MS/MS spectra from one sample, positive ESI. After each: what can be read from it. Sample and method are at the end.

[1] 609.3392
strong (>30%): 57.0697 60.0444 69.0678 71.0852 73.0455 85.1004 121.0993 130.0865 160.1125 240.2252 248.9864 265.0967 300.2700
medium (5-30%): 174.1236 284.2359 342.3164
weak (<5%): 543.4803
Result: Ion formula probably C34H50NaO8+. A better scan would help confirm this. Some main peaks are unassigned, so the spectrum may be mixed. RT = 14.1 min

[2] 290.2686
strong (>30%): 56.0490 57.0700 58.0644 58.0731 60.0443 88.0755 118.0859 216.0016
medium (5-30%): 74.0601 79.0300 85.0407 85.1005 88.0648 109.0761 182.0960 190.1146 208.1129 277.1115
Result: Ion formula C16H36NO3+; adduct and structure open. (p = 0.94). RT = 14.1 min.
Peak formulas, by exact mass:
56.0490 = C3H6N+
57.0700 = C4H9+
58.0644 = C3H8N+
60.0443 = C2H6NO+
74.0601 = C3H8NO+
85.1005 = C6H13+
88.0755 = C4H10NO+
118.0859 = C5H12NO2+
Ranked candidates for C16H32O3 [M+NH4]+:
16-hydroxypalmitic acid, O=C(O)CCCCCCCCCCCCCCCO 0.24
hydroxyhexadecanoate, CCCCCCCCCCCCCCC(O)C(=O)O 0.07
Hexadecanoic acid, 8-hydroxy-, (S)-, CCCCCCCCC(O)CCCCCCC(=O)O 0.05
not listed 0.64

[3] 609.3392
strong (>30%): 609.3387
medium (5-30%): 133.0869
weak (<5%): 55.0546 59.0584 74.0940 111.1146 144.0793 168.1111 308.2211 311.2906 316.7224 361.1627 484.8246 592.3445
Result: Ion formula probably C34H50NaO8+. A better scan would help confirm this. RT = 14.2 min

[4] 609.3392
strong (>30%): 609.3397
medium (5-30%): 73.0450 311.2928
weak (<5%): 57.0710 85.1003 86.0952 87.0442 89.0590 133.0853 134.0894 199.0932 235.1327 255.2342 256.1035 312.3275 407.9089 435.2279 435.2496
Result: Fragments with one fitting formula: 89.0590 C4H9O2+, 87.0442 C4H7O2+, 85.1003 C6H13+. Possible markers: 89.0590 (polyethylene glycol unit). Formula: undetermined. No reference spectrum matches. RT = 14.2 min

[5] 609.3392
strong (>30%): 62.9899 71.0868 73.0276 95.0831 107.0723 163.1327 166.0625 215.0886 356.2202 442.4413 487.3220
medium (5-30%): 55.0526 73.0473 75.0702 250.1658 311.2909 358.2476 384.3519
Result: Ion formula probably C34H50NaO8+. A better scan would help confirm this. (p = 0.69). RT = 14.2 min.
Peak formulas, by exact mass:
73.0276 = C3H5O2+
163.1327 = C8H19O3+
166.0625 = C9H10O3+•
215.0886 = C8H16NaO5+
356.2202 = C19H32O6+•
358.2476 = C21H35NaO3+•

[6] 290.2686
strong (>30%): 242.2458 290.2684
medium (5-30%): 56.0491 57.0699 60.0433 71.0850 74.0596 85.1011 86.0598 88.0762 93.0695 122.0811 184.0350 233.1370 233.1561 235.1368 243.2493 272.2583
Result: Ion formula C16H36NO3+; adduct and structure open. Likely class: Organonitrogen compounds. (p = 0.99). RT = 14.2 min.
Peak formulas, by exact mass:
56.0491 = C3H6N+
57.0699 = C4H9+
71.0850 = C5H11+
74.0596 = C3H8NO+
85.1011 = C6H13+
86.0598 = C4H8NO+
88.0762 = C4H10NO+
93.0695 = C7H9+
122.0811 = C4H12NO3+
272.2583 = C16H34NO2+ (loss of H2O)
290.2684 = C16H36NO3+ precursor

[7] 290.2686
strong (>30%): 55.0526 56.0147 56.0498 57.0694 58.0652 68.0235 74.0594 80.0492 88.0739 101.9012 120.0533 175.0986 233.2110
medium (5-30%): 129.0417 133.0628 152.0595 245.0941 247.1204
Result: Ion formula probably C16H36NO3+. RT = 14.2 min

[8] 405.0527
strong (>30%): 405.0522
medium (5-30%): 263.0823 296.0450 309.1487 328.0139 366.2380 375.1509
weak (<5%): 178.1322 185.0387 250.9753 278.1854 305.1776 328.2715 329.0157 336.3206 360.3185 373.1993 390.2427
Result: Ion formula probably C24H18ClS2+. A better scan would help confirm this. RT = 14.2 min

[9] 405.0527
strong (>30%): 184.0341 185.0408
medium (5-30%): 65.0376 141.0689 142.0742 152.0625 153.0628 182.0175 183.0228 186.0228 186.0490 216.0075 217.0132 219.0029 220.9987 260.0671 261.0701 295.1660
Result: Ion formula probably C24H18ClS2+. (p = 0.75). RT = 14.2 min.
Peak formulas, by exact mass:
65.0376 = C5H5+
141.0689 = C11H9+
152.0625 = C12H8+•
184.0341 = C12H8S+•
186.0228 = C12H7Cl+•
186.0490 = C12H10S+•
217.0132 = C12H9S2+
219.0029 = C12H8ClS+

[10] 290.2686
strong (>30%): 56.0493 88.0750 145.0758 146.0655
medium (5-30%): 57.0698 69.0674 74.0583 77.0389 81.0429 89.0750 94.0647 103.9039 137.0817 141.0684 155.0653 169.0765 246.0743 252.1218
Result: Ion formula probably C16H36NO3+. RT = 14.2 min

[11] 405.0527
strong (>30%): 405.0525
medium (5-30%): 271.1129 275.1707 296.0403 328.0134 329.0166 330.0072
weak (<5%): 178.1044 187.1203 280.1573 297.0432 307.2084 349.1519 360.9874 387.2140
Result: Ion formula probably C24H18ClS2+. A better scan would help confirm this. (p = 0.74). RT = 14.2 min.
Peak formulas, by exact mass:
296.0403 = C18H13ClS+•
328.0134 = C18H13ClS2+•
405.0525 = C24H18ClS2+ precursor

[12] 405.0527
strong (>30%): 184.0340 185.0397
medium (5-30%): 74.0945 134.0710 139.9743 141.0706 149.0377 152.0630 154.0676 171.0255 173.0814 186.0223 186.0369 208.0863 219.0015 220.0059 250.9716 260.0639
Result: C24H18ClS2+; most likely C24H18ClS2 as [M]+. No structure assigned. A better scan would help confirm this. (p = 0.72). RT = 14.2 min.
Peak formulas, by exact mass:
141.0706 = C11H9+
171.0255 = C11H7S+
184.0340 = C12H8S+•
186.0223 = C12H7Cl+•
260.0639 = C18H12S+•

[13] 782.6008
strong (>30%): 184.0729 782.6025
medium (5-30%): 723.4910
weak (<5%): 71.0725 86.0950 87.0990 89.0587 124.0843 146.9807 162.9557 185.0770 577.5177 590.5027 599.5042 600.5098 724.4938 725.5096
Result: Ion formula probably C45H85NO7P+. (p = 0.85). RT = 14.2 min.
Peak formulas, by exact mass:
184.0729 = C5H15NO4P+
782.6025 = C45H85NO7P+ precursor

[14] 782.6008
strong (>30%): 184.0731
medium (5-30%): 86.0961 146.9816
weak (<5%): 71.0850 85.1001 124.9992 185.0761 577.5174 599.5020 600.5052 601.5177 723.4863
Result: Ion formula probably C45H85NO7P+. (p = 0.85). RT = 14.2 min.
Peak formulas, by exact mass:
86.0961 = C5H12N+
184.0731 = C5H15NO4P+

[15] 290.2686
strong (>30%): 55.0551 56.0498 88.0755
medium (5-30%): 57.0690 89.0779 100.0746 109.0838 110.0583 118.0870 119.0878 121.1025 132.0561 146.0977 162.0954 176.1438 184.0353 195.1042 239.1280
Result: Ion formula probably C16H36NO3+. (p = 0.85). RT = 14.2 min.
Peak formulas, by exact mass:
55.0551 = C4H7+
56.0498 = C3H6N+
57.0690 = C4H9+
88.0755 = C4H10NO+
118.0870 = C5H12NO2+
Ranked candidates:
16-hydroxypalmitic acid, O=C(O)CCCCCCCCCCCCCCCO as [M+NH4]+ 0.30
N,N-bis(2-hydroxyethyl)dodecan-1-amine oxide, CCCCCCCCCCCC[N+]([O-])(CCO)CCO as [M+H]+ 0.05
Jalapinolic acid, CCCCCC(O)CCCCCCCCCC(=O)O as [M+NH4]+ 0.03
not listed 0.62

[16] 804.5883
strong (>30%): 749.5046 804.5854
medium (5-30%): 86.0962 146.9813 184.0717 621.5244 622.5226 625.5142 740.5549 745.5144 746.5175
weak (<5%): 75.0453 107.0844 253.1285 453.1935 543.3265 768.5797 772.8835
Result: Ion formula probably C45H84NNaO7P+. Likely class: Glycerophospholipids. A better scan would help confirm this. (p = 0.79). RT = 14.2 min.
Peak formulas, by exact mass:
86.0962 = C5H12N+
146.9813 = C2H5NaO4P+
745.5144 = C42H75NaO7P+ (loss of C3H9N)
804.5854 = C45H84NNaO7P+ precursor

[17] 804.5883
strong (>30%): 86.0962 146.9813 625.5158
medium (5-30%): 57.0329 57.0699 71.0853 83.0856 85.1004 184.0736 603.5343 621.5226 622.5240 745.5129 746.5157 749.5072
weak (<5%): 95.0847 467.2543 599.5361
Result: Ion formula probably C45H84NNaO7P+. RT = 14.2 min.
Peak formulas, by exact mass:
57.0329 = C3H5O+
57.0699 = C4H9+
71.0853 = C5H11+
83.0856 = C6H11+
85.1004 = C6H13+
86.0962 = C5H12N+
95.0847 = C7H11+
146.9813 = C2H5NaO4P+
745.5129 = C42H75NaO7P+ (loss of C3H9N)

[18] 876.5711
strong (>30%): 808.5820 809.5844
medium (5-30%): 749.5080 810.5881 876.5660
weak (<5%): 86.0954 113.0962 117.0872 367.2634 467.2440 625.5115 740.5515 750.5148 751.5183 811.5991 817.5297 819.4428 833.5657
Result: Ion formula probably C47H84NNaO10P+. Another ion of the same compound would help confirm this. (p = 0.63). RT = 14.2 min.
Peak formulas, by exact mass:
113.0962 = C7H13O+
876.5660 = C47H84NNaO10P+ precursor

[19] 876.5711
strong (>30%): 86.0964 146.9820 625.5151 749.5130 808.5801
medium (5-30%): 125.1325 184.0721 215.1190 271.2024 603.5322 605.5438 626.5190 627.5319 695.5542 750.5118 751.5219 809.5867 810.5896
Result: Ion formula probably C47H84NNaO10P+. Another ion of the same compound would help confirm this. (p = 0.55). RT = 14.2 min.
Peak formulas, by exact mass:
86.0964 = C5H12N+
125.1325 = C9H17+
146.9820 = C2H5NaO4P+
184.0721 = C9H12O4+•
271.2024 = C17H28NaO+
751.5219 = C41H77NaO8P+

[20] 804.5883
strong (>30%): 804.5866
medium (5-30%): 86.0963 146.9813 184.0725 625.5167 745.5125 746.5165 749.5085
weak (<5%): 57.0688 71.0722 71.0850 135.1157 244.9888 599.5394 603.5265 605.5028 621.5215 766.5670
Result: Ion formula probably C45H84NNaO7P+. Likely class: Glycerophospholipids. A better scan would help confirm this. (p = 0.79). RT = 14.2 min.
Peak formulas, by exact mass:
71.0850 = C5H11+
86.0963 = C5H12N+
146.9813 = C2H5NaO4P+
745.5125 = C42H75NaO7P+ (loss of C3H9N)
804.5866 = C45H84NNaO7P+ precursor

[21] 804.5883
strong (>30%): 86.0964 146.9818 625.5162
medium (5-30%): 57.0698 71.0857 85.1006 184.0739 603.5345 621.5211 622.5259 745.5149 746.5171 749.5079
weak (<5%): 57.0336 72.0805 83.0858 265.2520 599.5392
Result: Ion formula probably C45H84NNaO7P+. RT = 14.2 min.
Peak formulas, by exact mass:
57.0698 = C4H9+
71.0857 = C5H11+
83.0858 = C6H11+
85.1006 = C6H13+
86.0964 = C5H12N+
146.9818 = C2H5NaO4P+
745.5149 = C42H75NaO7P+ (loss of C3H9N)

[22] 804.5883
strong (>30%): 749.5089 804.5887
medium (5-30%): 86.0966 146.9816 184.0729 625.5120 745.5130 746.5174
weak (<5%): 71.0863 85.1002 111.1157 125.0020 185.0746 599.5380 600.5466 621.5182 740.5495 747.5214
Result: Ion formula probably C45H84NNaO7P+. A better scan would help confirm this. (p = 0.71). RT = 14.3 min.
Peak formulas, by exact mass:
71.0863 = C5H11+
85.1002 = C6H13+
86.0966 = C5H12N+
146.9816 = C2H5NaO4P+
745.5130 = C42H75NaO7P+ (loss of C3H9N)
746.5174 = C42H76NaO7P+•
804.5887 = C45H84NNaO7P+ precursor

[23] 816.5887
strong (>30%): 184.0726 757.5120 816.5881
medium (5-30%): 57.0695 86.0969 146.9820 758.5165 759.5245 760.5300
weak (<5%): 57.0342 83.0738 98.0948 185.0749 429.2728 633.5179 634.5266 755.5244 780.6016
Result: Ion formula probably C46H84NNaO7P+. Likely class: Glycerophospholipids. (p = 0.66). RT = 14.4 min.
Peak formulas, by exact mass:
57.0342 = C3H5O+
57.0695 = C4H9+
86.0969 = C5H12N+
146.9820 = C2H5NaO4P+
429.2728 = C21H43NaO5P+
634.5266 = C37H74NNaO3P+
757.5120 = C43H75NaO7P+ (loss of C3H9N)
816.5881 = C46H84NNaO7P+ precursor

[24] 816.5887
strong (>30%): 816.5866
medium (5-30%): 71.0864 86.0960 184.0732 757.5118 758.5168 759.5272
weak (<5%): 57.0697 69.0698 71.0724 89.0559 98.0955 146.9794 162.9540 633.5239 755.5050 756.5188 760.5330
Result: Ion formula probably C46H84NNaO7P+. Likely class: Glycerophospholipids. (p = 0.66). RT = 14.4 min.
Peak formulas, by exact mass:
57.0697 = C4H9+
69.0698 = C5H9+
71.0864 = C5H11+
86.0960 = C5H12N+
98.0955 = C6H12N+
757.5118 = C43H75NaO7P+ (loss of C3H9N)
759.5272 = C43H77NaO7P+ (loss of C3H7N)
816.5866 = C46H84NNaO7P+ precursor

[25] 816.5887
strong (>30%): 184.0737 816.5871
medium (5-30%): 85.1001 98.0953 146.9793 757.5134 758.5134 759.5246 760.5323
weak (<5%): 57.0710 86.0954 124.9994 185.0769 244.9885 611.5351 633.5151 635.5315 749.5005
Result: Ion formula probably C46H84NNaO7P+. Likely class: Glycerophospholipids. (p = 0.66). RT = 14.4 min.
Peak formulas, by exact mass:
611.5351 = C39H72NaO3+
757.5134 = C43H75NaO7P+ (loss of C3H9N)
816.5871 = C46H84NNaO7P+ precursor

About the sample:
Source: Tunicata
Acquired on: 6545 Q-TOF LC/MS
Preparation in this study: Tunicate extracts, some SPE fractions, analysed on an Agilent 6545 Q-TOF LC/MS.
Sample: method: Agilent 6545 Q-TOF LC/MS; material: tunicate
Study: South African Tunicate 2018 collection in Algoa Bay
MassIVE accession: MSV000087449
